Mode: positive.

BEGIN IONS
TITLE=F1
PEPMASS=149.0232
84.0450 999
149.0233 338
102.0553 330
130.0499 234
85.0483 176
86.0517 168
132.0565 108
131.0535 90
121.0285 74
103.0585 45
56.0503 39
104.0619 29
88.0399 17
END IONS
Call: Tentative composition C8H5O3+. Possibly formed in the source. Much of the strong signal is not assigned to this ion. RT = 539 s CE 35.

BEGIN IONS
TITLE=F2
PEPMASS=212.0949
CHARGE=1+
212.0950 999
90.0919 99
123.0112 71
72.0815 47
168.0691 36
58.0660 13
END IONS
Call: Composition C7H18NO4S+; not identified further. Class: Organic sulfonic acids and derivatives. (p = 1.00). RT = 540 s CE 35.
Chance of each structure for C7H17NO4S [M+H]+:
- C[N+](C)(CCO)CCCS(=O)(=O)[O-], p=30%
- not listed, p=70%

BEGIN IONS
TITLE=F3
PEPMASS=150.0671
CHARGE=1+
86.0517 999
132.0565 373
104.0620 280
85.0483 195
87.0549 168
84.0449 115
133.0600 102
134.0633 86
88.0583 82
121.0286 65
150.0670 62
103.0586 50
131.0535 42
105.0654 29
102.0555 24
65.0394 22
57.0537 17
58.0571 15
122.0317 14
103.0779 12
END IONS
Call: Precursor loses H2O to 132.0565, CH2O2 to 104.0620, CH2O2 + H2O to 86.0517. Composition C5H10NO4+; not identified further. The selected precursor is its M+2 isotope peak. RT = 542 s CE 35.

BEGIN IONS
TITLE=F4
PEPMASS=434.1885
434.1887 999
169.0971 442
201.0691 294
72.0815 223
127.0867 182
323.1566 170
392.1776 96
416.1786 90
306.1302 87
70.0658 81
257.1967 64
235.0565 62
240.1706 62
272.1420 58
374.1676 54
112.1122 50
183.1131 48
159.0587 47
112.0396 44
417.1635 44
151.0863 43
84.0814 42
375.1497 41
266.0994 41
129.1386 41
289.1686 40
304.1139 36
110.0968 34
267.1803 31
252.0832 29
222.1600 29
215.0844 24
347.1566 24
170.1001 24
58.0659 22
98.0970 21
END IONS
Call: Precursor loses H2O to 416.1786. C17H32N5O4S2+; most likely C17H31N5O4S2 as [M+H]+. No structure assigned. Class: Carboxylic acids and derivatives. (p = 0.87). RT = 543 s CE 35.

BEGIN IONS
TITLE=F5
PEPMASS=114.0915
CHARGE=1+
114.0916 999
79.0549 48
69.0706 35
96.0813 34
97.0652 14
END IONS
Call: Precursor loses NH3 to 97.0652, H2O to 96.0813, H2O + NH3 to 79.0549, CH3NO to 69.0706. [M+H]+ of C6H11NO, probably Caprolactam, OC1=NCCCCC1. (p = 0.72). RT = 546 s CE 35.
Chance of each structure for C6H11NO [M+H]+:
- Caprolactam, OC1=NCCCCC1, p=72%
- not listed, p=28%

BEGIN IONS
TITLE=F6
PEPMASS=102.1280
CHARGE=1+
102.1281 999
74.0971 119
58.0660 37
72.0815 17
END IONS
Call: Precursor loses C2H4 to 74.0971. [M+H]+ of C6H15N, probably Triethylamine, CCN(CC)CC. Class: Organonitrogen compounds. (p = 0.77). RT = 548 s CE 35.
Chance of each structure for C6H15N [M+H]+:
- Triethylamine, CCN(CC)CC, p=77%
- not listed, p=23%

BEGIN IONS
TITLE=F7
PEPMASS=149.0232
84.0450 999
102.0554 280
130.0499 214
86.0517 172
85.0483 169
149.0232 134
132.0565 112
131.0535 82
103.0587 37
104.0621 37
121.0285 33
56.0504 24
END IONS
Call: Tentative composition C8H5O3+. Possibly formed in the source. Much of the strong signal is not assigned to this ion. The spectrum may be mixed. RT = 549 s CE 35.

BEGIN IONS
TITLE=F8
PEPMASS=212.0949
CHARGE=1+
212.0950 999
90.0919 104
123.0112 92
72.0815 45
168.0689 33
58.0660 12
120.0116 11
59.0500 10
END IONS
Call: Composition C7H18NO4S+; not identified further. Class: Organic sulfonic acids and derivatives. (p = 1.00). RT = 549 s CE 35.
Chance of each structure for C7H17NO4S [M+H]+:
- C[N+](C)(CCO)CCCS(=O)(=O)[O-], p=30%
- not listed, p=70%

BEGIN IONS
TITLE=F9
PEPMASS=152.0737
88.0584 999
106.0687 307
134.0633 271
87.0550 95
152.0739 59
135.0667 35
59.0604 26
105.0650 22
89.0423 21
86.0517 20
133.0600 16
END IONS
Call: Precursor loses H2O to 134.0633, CH2O2 to 106.0687, CH2O2 + H2O to 88.0584. No confident formula. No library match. RT = 551 s CE 35.

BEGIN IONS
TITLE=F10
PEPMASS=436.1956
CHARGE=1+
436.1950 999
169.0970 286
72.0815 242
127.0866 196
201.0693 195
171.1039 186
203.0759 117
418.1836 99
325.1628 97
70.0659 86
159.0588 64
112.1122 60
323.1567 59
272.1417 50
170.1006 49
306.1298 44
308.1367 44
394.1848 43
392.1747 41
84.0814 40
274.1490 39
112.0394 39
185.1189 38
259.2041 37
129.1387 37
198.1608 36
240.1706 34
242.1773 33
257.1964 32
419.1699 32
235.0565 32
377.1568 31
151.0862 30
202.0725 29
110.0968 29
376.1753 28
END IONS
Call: Precursor loses NH3 to 419.1699. Tentative composition C17H32N5O4S2+. The selected precursor is its M+2 isotope peak. (p = 0.70). RT = 552 s CE 35.

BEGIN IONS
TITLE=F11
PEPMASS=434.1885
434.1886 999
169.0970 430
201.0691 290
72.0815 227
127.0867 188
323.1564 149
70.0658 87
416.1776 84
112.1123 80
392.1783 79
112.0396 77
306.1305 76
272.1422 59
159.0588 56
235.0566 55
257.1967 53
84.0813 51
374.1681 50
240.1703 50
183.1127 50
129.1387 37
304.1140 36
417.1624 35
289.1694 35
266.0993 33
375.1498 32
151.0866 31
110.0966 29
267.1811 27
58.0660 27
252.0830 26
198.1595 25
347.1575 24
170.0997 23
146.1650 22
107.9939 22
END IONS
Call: Precursor loses C2H2O to 392.1783, C2H4O2 to 374.1681. C17H32N5O4S2+; most likely C17H31N5O4S2 as [M+H]+. No structure assigned. Class: Carboxylic acids and derivatives. (p = 0.87). RT = 554 s CE 35.

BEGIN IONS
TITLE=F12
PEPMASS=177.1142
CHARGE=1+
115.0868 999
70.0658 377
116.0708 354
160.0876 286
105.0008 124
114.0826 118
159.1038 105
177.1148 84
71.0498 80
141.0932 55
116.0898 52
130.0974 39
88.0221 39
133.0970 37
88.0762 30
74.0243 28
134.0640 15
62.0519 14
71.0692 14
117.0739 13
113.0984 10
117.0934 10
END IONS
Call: Precursor loses NH3 to 160.0876, H2O to 159.1038. By mass alone: 160.0876 C9H10N3+, 71.0498 C4H7O+. No confident formula. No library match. RT = 555 s CE 35.

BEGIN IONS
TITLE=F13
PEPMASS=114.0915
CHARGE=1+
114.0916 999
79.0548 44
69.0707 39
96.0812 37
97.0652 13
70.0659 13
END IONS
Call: Precursor loses NH3 to 97.0652, H2O to 96.0812, H2O + NH3 to 79.0548, CH3NO to 69.0707. [M+H]+ of C6H11NO, probably Caprolactam, OC1=NCCCCC1. (p = 0.71). RT = 556 s CE 35.
Chance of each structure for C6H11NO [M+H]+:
- Caprolactam, OC1=NCCCCC1, p=71%
- not listed, p=29%

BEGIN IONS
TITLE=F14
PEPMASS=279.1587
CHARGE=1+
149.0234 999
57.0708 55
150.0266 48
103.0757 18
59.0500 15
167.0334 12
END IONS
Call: [M+H]+ of C16H22O4; a weak lead is Dibutyl phthalate, CCCCOC(=O)c1ccccc1C(=O)OCCCC or something close to it. Class: Benzene and substituted derivatives. (p = 0.55). RT = 556 s CE 35.
Chance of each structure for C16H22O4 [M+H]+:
- Dibutyl phthalate, CCCCOC(=O)c1ccccc1C(=O)OCCCC, p=55%
- Diisobutyl phthalate, CC(C)COC(=O)c1ccccc1C(=O)OCC(C)C, p=11%
- not listed, p=34%

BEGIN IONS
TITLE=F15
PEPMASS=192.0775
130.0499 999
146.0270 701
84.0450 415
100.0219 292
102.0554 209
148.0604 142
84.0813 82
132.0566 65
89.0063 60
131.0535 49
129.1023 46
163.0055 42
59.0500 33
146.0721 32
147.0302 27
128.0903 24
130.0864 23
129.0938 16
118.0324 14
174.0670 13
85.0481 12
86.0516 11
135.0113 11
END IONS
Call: Tentative composition C7H12NO5+. The selected precursor is its M+2 isotope peak. (p = 0.79). RT = 557 s CE 35.

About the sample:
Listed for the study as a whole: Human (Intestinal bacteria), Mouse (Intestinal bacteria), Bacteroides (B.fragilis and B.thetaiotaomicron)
Mass spectrometer: Thermo Q-Exactive HF
Preparation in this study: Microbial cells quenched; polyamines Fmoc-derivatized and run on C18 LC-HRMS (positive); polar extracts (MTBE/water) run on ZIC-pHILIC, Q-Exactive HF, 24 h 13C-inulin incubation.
Sample: method: HILIC-HRMS; treatment: 13C-labelled inulin tracer; time: 24 h; material: microbial cells
Study: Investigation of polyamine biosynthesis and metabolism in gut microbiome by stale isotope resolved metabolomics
